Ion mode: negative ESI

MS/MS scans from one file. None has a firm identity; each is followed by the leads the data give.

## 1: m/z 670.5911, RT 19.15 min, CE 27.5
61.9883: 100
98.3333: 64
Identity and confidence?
Best ion formula, uncertain: C41H81ClNO3-. Another ion of the same compound would help confirm this.

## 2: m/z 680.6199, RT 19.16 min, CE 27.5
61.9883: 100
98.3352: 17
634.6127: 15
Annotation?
Composition C42H82NO5-; not identified further. Another ion of the same compound would help confirm this.
Peaks: 634.6127: C41H80NO3-

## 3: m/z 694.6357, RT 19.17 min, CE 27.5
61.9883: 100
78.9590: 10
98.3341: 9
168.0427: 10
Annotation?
Best ion formula, uncertain: C43H84NO5-. Another ion of the same compound would help confirm this.
